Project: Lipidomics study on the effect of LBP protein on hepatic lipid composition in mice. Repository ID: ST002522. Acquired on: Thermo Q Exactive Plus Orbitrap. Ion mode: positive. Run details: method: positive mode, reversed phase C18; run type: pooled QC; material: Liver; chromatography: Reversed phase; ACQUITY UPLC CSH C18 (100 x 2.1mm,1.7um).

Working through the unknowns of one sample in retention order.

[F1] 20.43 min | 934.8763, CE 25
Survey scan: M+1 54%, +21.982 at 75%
m/z 81.0704   10 (C6H9+); 83.0860   5 (C6H11+); 85.1016   4 (C6H13+); 88.1125   12; 95.0858   10 (C7H11+); 97.1012   4 (C7H13+); 102.1279   100; 103.1313   4; 109.1012   6 (C8H13+); 123.1166   4 (C9H15+); 135.1169   4 (C10H15+); 577.5190   4 (C37H69O4+); 589.5215   5; 605.5533   7 (C39H73O4+); 607.5654   4 (C39H75O4+); 633.5824   10 (C41H77O4+); 635.5970   7 (C41H79O4+).
Tentative composition C59H116NO6+.

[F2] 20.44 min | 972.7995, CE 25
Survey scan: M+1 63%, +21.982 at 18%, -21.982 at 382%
m/z 81.0702   12 (C6H9+); 88.1124   100; 91.0547   7 (C7H7+); 93.0701   7 (C7H9+); 95.0859   9 (C7H11+); 102.1279   71; 105.0700   4 (C8H9+); 107.0859   4 (C8H11+); 109.1010   7 (C8H13+); 119.0854   6 (C9H11+); 121.1013   5 (C9H13+); 131.0856   5 (C10H11+); 133.1014   5 (C10H13+); 203.1786   5; 627.5336   11 (C41H71O4+); 651.5354   6 (C43H71O4+); 904.7368   5 (C58H98NO6+ (loss of C5H8)).
Tentative composition C63H106NO6+.

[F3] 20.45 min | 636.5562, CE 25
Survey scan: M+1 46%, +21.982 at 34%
m/z 81.0702   22 (C6H9+); 83.0858   10 (C6H11+); 89.0597   7; 95.0858   22 (C7H11+); 97.1013   14 (C7H13+); 107.0854   6 (C8H11+); 109.1011   13 (C8H13+); 111.1163   5 (C8H15+); 121.1012   11 (C9H13+); 123.1163   8 (C9H15+); 133.0858   5; 135.1164   8 (C10H15+); 137.1324   5 (C10H17+); 149.1322   7 (C11H17+); 163.1475   5 (C12H19+); 184.0733   10; 245.2262   6 (C18H29+); 263.2357   9; 264.2679   37 (C18H34N+); 265.2507   6; 282.2770   7; 337.2723   83; 338.2761   4; 339.2884   100; 601.5174   82 (C39H69O4+ (loss of H2O + NH3)).
Composition C39H74NO5+; not identified further. Class: Glycerolipids.

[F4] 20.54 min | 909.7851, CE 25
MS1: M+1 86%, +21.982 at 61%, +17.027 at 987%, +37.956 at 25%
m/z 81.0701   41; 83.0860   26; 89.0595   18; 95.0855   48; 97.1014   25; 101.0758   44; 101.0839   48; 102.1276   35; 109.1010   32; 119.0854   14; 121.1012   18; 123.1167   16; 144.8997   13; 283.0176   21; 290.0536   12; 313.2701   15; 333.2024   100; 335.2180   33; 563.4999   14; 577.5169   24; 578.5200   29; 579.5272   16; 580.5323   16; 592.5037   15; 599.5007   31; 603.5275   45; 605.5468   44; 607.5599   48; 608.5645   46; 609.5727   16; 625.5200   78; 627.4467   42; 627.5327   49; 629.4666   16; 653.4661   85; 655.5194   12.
Tentative composition C57H106NaO6+. The call may need more than this one scan.

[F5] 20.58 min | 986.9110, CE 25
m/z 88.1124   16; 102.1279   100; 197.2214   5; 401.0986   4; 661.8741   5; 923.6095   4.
Small ions: 102.1279 C6H16N+, 88.1124 C5H14N+.

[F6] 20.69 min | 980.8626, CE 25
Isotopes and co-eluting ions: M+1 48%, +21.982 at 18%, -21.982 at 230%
m/z 88.1125   12; 95.0858   5 (C7H11+); 102.1280   100; 111.0917   18; 113.8917   6; 184.0723   9; 226.9501   7; 232.8963   6; 234.2058   5 (C12H28NO3+); 239.0954   7; 287.1004   6; 299.0594   13; 300.1584   7; 355.0688   15; 425.0185   6; 488.7618   6; 577.0621   7; 845.2405   8.
Tentative composition C63H114NO6+.

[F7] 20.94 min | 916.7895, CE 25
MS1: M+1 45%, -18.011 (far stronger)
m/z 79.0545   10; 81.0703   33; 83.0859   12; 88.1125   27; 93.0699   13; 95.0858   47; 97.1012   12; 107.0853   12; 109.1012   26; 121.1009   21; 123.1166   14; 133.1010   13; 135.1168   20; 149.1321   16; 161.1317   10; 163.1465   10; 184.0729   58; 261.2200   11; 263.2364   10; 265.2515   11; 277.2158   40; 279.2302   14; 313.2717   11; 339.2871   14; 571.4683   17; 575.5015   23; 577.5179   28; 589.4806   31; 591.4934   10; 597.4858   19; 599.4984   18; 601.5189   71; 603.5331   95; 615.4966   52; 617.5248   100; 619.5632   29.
Small ions: 149.1321 C11H17+, 135.1168 C10H15+, 133.1010 C10H13+, 123.1166 C9H15+, 121.1009 C9H13+, 109.1012 C8H13+, 107.0853 C8H11+, 97.1012 C7H13+, 95.0858 C7H11+, 93.0699 C7H9+, 88.1125 C5H14N+, 83.0859 C6H11+, 81.0703 C6H9+, 79.0545 C6H7+.

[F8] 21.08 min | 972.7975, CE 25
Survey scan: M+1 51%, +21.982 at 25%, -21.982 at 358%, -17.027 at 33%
m/z 79.9935   11; 81.0699   26 (C6H9+); 86.8986   12; 88.1123   89 (C5H14N+); 89.1078   17; 91.0547   16 (C7H7+); 93.0704   13 (C7H9+); 95.0854   22 (C7H11+); 102.1279   100 (C6H16N+); 121.1010   15 (C9H13+); 131.0852   13 (C10H11+); 135.1159   13; 184.0720   18; 293.2121   20 (C18H29O3+); 301.2344   43; 322.7542   12; 378.4042   13; 570.7076   13; 623.5046   12; 627.5301   25; 651.5175   12; 888.4632   14.
Tentative composition C61H107NNaO6+. Another ion of the same compound would help confirm this.

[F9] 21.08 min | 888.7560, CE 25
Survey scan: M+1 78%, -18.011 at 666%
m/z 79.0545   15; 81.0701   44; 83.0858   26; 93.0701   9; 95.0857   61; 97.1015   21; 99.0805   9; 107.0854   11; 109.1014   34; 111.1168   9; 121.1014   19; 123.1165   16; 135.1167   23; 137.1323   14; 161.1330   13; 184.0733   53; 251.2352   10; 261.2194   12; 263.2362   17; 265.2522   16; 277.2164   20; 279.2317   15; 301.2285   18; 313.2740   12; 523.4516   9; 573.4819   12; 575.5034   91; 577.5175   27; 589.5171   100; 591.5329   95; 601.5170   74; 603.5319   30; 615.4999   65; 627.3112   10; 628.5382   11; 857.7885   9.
Small ions: 161.1330 C12H17+, 137.1323 C10H17+, 135.1167 C10H15+, 123.1165 C9H15+, 121.1014 C9H13+, 111.1168 C8H15+, 109.1014 C8H13+, 107.0854 C8H11+, 99.0805 C6H11O+, 97.1015 C7H13+, 95.0857 C7H11+, 93.0701 C7H9+, 83.0858 C6H11+, 81.0701 C6H9+, 79.0545 C6H7+.

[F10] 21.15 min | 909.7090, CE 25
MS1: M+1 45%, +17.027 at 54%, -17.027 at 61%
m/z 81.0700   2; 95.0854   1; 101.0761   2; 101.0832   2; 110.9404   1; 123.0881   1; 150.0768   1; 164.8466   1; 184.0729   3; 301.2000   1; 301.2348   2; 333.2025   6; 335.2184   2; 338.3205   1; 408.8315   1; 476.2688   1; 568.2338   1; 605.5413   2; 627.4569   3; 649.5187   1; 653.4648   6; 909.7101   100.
Small ions: 95.0854 C7H11+, 81.0700 C6H9+.

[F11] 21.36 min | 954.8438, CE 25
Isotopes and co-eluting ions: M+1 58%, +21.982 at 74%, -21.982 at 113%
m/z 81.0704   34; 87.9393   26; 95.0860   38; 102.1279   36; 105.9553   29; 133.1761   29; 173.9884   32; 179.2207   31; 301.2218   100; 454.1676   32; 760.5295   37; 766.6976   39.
Tentative composition C61H112NO6+. A better scan would help confirm this.

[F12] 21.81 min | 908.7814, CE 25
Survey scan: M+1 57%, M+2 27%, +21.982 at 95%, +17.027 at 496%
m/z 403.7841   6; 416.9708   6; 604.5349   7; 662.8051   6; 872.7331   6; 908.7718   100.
Tentative composition C59H103O6+. What was isolated is the M+1 isotope of that ion.

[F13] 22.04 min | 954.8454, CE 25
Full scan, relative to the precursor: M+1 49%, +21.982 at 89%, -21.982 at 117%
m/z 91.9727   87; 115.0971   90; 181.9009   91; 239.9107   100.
Tentative composition C61H112NO6+.

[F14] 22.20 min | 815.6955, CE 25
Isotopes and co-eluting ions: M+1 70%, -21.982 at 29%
m/z 184.0728   100 (C5H15NO4P+); 301.2168   6 (C20H29O2+).
Likely formula C47H95N2O6P ([M+H]+, ion C47H96N2O6P+). A better scan would help confirm this.

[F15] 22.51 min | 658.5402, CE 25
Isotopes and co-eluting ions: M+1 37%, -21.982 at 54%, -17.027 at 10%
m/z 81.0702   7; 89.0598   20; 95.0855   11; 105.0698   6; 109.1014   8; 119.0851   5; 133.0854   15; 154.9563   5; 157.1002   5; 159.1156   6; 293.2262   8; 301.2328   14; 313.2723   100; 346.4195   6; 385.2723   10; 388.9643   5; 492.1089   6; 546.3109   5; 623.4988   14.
Composition C41H72NO5+; not identified further. A better scan would help confirm this.

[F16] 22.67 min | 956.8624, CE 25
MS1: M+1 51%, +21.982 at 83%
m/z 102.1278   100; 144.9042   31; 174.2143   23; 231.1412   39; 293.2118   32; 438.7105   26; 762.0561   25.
Tentative composition C61H114NO6+.
